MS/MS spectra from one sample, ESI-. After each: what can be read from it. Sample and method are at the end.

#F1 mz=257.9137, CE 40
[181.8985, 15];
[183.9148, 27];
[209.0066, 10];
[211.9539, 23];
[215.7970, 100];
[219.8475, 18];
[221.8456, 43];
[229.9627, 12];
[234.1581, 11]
Reads as inorganic or metal-containing ion. Confidence 0.65. The spectrum may be mixed. RT = 4.1 min

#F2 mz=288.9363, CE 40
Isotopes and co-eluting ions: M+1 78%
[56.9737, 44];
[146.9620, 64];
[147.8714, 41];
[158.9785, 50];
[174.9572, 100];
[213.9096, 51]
Reads as inorganic or metal-containing ion. Confidence 0.80. RT = 4.1 min

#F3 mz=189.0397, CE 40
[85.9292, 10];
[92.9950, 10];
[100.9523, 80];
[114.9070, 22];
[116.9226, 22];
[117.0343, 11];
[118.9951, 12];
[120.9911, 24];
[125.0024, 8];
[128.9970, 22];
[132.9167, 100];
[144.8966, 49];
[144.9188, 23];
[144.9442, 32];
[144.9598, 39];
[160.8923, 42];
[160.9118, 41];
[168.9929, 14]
Reads as inorganic or metal-containing ion. Confidence 0.80. The spectrum may be mixed. RT = 4.1 min

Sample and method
Organism or sample type: Triticum aestivum
Instrument: Thermo Q Exactive HF-X Orbitrap
Sample: strain: Zhoumai 22; method: negative polarity, C18; extract: 80% methanol; material: grain; sample source: wheat grains; chromatography: Reversed phase; Thermo Hypersil GOLD C18 (100 x 2.1mm, 1.9um)
Study: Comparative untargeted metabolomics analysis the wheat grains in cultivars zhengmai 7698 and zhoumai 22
